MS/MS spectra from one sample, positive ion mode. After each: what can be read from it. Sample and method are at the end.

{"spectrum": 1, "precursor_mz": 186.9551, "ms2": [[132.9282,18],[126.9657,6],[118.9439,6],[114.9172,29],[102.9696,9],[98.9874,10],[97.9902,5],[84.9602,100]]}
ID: Likely inorganic or metal-containing ion. It comes off at 0.2 min.

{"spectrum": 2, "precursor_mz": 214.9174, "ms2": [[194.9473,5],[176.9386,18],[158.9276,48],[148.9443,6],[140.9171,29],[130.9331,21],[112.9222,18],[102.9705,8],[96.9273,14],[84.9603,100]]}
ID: Likely inorganic or metal-containing ion. It comes off at 0.2 min.

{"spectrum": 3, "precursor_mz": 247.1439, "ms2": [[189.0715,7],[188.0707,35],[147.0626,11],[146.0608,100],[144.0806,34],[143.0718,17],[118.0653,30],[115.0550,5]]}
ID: Ion formula probably C14H19N2O2+. The call may need more than this one scan. It comes off at 1.3 min.
Annotated peaks: m/z 115.0550 C9H7+; m/z 118.0653 C8H8N+; m/z 144.0806 C10H10N+; m/z 146.0608 C9H8NO+; m/z 188.0707 C11H10NO2+ loss of C3H9N

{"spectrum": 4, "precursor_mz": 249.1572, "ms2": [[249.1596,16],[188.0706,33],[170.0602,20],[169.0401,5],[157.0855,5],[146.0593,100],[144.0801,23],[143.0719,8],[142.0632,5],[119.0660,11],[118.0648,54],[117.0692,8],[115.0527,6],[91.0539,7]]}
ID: Composition C12H22N2NaO2+; not identified further. This ion alone may not settle the call. Some main peaks are unassigned, so the spectrum may be mixed. It comes off at 1.4 min.

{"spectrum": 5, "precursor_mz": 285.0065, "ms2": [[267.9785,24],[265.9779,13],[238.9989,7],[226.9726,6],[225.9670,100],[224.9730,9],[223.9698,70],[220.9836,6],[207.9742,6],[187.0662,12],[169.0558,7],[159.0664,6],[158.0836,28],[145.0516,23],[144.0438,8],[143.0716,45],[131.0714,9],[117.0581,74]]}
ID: Likely metal adduct ion. It comes off at 3.4 min.

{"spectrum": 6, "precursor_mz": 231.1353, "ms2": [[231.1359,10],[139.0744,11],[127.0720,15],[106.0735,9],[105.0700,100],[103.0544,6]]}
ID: Tentatively 2-N-[(2-methylphenyl)methyl]-1,3,5-triazine-2,4,6-triamine, Cc1ccccc1CNc1nc(N)nc(N)n1 (C11H14N6, [M+H]+). Likely class: Benzene and substituted derivatives. It comes off at 3.6 min.
Ranked candidates for C11H14N6 [M+H]+: 2-N-[(2-methylphenyl)methyl]-1,3,5-triazine-2,4,6-triamine, Cc1ccccc1CNc1nc(N)nc(N)n1 (0.50); 2-N-[(4-methylphenyl)methyl]-1,3,5-triazine-2,4,6-triamine, Cc1ccc(CNc2nc(N)nc(N)n2)cc1 (0.04); other (0.46)

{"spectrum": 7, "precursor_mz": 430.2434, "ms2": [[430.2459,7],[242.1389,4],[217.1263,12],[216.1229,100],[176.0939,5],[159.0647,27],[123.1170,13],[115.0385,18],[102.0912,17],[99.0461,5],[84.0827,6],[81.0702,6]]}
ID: Likely COC(=O)CCC(=O)OCCN1C(C)(C)CC(OC(=O)CCC(=O)OC)CC1(C)C (C21H35NO8, [M+H]+). Likely class: Carboxylic acids and derivatives. It comes off at 3.9 min.
Annotated peaks: m/z 81.0702 C6H9+; m/z 102.0912 C5H12NO+; m/z 115.0385 C5H7O3+ (*C(=O)CCC(=O)OC); m/z 123.1170 C9H15+; m/z 159.0647 C7H11O4+ (*CCOC(=O)CCC(=O)OC); m/z 216.1229 C10H18NO4+; m/z 242.1389 C12H20NO4+; m/z 430.2459 C21H36NO8+ (precursor)
Ranked candidates for C21H35NO8 [M+H]+: COC(=O)CCC(=O)OCCN1C(C)(C)CC(OC(=O)CCC(=O)OC)CC1(C)C (0.78); other (0.22)

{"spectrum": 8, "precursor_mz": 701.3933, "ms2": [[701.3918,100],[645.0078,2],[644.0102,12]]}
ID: Composition C30H62NaO16+; not identified further. This ion alone may not settle the call. It comes off at 4.0 min.

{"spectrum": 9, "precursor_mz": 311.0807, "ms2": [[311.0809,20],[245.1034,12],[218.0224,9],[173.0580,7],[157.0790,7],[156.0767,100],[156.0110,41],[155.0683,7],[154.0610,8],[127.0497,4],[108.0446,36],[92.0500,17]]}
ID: Likely Sulfadimethoxine, COc1cc(NS(=O)(=O)c2ccc(N)cc2)nc(OC)n1 (C12H14N4O4S, [M+H]+). Likely class: Benzene and substituted derivatives. It comes off at 4.3 min.
Annotated peaks: m/z 92.0500 C6H6N+ (*c1ccc(N)cc1); m/z 108.0446 C6H6NO+; m/z 127.0497 C5H7N2O2+; m/z 154.0610 C6H8N3O2+ (*Nc1cc(OC)nc(OC)n1); m/z 156.0110 C6H6NO2S+ (*S(=O)(=O)c1ccc(N)cc1); m/z 156.0767 C6H10N3O2+ (*Nc1cc(OC)nc(OC)n1); m/z 218.0224 C6H8N3O4S+ (*S(=O)(=O)Nc1cc(OC)nc(OC)n1); m/z 245.1034 C12H13N4O2+ loss of H2O2S; m/z 311.0809 C12H15N4O4S+ (precursor)
Ranked candidates for C12H14N4O4S [M+H]+: Sulfadimethoxine, COc1cc(NS(=O)(=O)c2ccc(N)cc2)nc(OC)n1 (0.79); sulphamoprine, COc1cc(OC)nc(NS(=O)(=O)c2ccc(N)cc2)n1 (0.09); Sulfadoxine, COc1ncnc(NS(=O)(=O)c2ccc(N)cc2)c1OC (0.05); other (0.07)

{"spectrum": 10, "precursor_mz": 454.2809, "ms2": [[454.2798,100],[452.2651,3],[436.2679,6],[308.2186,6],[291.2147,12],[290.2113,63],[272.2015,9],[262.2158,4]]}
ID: Likely formula C24H39NO7 ([M+H]+, ion C24H40NO7+). It comes off at 4.5 min.
Annotated peaks: m/z 262.2158 C17H28NO+; m/z 272.2015 C18H26NO+; m/z 290.2113 C18H28NO2+; m/z 436.2679 C24H38NO6+ loss of H2O; m/z 454.2798 C24H40NO7+ (precursor)

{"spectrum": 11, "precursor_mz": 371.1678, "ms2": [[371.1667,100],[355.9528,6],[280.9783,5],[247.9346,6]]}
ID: Ion formula probably C16H28NaO8+. A better scan would help confirm this. It comes off at 4.5 min.

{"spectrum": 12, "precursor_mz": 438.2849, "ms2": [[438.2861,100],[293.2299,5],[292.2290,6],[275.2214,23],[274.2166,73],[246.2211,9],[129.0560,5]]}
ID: Ion formula probably C24H40NO6+. It comes off at 4.6 min.
Annotated peaks: m/z 246.2211 C17H28N+; m/z 274.2166 C18H28NO+; m/z 438.2861 C24H40NO6+ (precursor)

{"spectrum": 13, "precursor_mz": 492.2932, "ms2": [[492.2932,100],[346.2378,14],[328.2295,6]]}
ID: Ion formula probably C27H42NO7+. It comes off at 4.6 min.
Annotated peaks: m/z 346.2378 C21H32NO3+; m/z 492.2932 C27H42NO7+ (precursor)

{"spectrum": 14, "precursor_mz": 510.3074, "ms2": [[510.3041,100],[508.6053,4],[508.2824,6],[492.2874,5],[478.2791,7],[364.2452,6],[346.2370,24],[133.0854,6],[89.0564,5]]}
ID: Ion formula probably C27H44NO8+. It comes off at 4.7 min.
Annotated peaks: m/z 346.2370 C21H32NO3+; m/z 478.2791 C26H40NO7+ loss of CH4O; m/z 510.3041 C27H44NO8+ (precursor)

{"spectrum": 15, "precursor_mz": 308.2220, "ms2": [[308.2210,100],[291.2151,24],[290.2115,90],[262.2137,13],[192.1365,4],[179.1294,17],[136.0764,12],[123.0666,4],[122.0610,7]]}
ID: Likely formula C18H29NO3 ([M+H]+, ion C18H30NO3+). A better scan would help confirm this. It comes off at 4.7 min.
Annotated peaks: m/z 122.0610 C7H8NO+; m/z 136.0764 C8H10NO+; m/z 179.1294 C11H17NO+•; m/z 290.2115 C18H28NO2+ loss of H2O; m/z 308.2210 C18H30NO3+ (precursor)
Ranked candidates for C18H29NO3 [M+H]+: 1-hydroxy-12-(5-hydroxy-6-methylpyridin-2-yl)dodecan-6-one, Cc1nc(CCCCCCC(=O)CCCCCO)ccc1O (0.05); 12-(4-hydroxyanilino)dodecanoic acid, O=C(O)CCCCCCCCCCCNc1ccc(O)cc1 (0.03); O=C(O)CC1(CN2CC3(CCCCC3)CC2=O)CCCCC1 (0.03); other (0.89)

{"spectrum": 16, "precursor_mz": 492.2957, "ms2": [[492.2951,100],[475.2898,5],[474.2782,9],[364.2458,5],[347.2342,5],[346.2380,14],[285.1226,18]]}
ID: Ion formula probably C27H42NO7+. A better scan would help confirm this. It comes off at 4.8 min.

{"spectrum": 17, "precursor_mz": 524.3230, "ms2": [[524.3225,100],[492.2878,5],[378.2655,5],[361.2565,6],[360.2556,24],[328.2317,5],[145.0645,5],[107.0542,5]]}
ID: Composition C28H46NO8+; not identified further. A better scan would help confirm this. It comes off at 4.9 min.

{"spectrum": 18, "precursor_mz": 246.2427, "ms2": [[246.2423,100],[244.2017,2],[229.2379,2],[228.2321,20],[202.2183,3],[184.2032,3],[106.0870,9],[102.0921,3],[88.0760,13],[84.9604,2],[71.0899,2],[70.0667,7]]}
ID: Composition C14H32NO2+; not identified further. A better scan would help confirm this. It comes off at 5.0 min.
Annotated peaks: m/z 228.2321 C14H30NO+ loss of H2O; m/z 246.2423 C14H32NO2+ (precursor)

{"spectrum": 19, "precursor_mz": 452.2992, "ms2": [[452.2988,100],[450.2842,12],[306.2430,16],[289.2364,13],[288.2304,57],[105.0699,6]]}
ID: Precursor loses C6H10O4 to 306.2430. Tentative formulas, best first: C25H42NO6+ (100% of fragment height). Under C25H42NO6+: fragments: 306.2430 C19H32NO2+, 105.0699 C8H9+. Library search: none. It comes off at 5.0 min.

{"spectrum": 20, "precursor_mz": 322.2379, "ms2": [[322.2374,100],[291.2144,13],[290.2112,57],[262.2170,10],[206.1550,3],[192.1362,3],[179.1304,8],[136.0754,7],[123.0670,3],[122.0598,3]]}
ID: [M+H]+ of C19H31NO3; a weak lead is methyl 12-(5-hydroxy-6-methyl-2-pyridinyl)dodecanoate, COC(=O)CCCCCCCCCCCc1ccc(O)c(C)n1 or something close to it. It comes off at 5.3 min.
Annotated peaks: m/z 122.0598 C7H8NO+; m/z 136.0754 C8H10NO+; m/z 179.1304 C11H17NO+•; m/z 262.2170 C17H28NO+ loss of C2H4O2; m/z 290.2112 C18H28NO2+ loss of CH4O; m/z 322.2374 C19H32NO3+ (precursor)
Ranked candidates for C19H31NO3 [M+H]+: methyl 12-(5-hydroxy-6-methyl-2-pyridinyl)dodecanoate, COC(=O)CCCCCCCCCCCc1ccc(O)c(C)n1 (0.27); other (0.73)

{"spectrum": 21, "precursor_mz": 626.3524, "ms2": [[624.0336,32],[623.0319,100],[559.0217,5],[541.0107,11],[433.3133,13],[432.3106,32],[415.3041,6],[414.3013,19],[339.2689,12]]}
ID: Likely formula C32H51NO11 ([M+H]+, ion C32H52NO11+). Some main peaks are unassigned, so the spectrum may be mixed. It comes off at 5.3 min.

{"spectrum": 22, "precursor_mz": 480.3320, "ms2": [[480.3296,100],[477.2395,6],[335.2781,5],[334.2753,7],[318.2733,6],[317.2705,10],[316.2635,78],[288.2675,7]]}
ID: Tentative formulas, best first: C27H46NO6+ (80% of fragment height). The first would be C27H45NO6 as [M+H]+. Under C27H46NO6+: fragments: 335.2781 C18H39O5+, 334.2753 C21H36NO2+, 316.2635 C21H34NO+, 288.2675 C20H34N+. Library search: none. It comes off at 5.5 min.

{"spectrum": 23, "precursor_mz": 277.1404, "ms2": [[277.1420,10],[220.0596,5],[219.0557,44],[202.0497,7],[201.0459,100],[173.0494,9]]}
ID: Composition C14H22NaO4+; not identified further. This ion alone may not settle the call. Some main peaks are unassigned, so the spectrum may be mixed. It comes off at 5.5 min.

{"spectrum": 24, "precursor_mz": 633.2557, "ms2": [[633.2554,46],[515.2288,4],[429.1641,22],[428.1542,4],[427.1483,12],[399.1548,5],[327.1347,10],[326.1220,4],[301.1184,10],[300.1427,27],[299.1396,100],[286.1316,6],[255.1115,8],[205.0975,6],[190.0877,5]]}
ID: Ion formula probably C33H37N4O9+. It comes off at 5.7 min.
Annotated peaks: m/z 205.0975 C11H13N2O2+; m/z 255.1115 C15H15N2O2+; m/z 299.1396 C17H19N2O3+; m/z 301.1184 C16H17N2O4+; m/z 327.1347 C18H19N2O4+; m/z 399.1548 C21H23N2O6+; m/z 427.1483 C22H23N2O7+; m/z 429.1641 C22H25N2O7+; m/z 633.2554 C33H37N4O9+ (precursor)

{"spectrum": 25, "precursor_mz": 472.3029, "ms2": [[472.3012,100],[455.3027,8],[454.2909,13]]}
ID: Ion formula probably C26H43NNaO5+. It comes off at 5.8 min.
Annotated peaks: m/z 454.2909 C26H41NNaO4+ loss of H2O; m/z 455.3027 C26H42NNaO4+•; m/z 472.3012 C26H43NNaO5+ (precursor)
Ranked candidates for C26H43NO5 [M+Na]+: glycodeoxycholic acid, CC(CCC(=O)NCC(=O)O)C1CCC2C3CCC4CC(O)CCC4(C)C3CC(O)C12C (0.30); other (0.70)

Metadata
Source: Homo sapiens
Acquired on: maXis
Preparation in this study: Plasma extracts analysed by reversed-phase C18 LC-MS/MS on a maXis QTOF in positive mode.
Material: blood plasma
Method: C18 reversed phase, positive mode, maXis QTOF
Dataset: ONR - Human-Plasma - QTOF
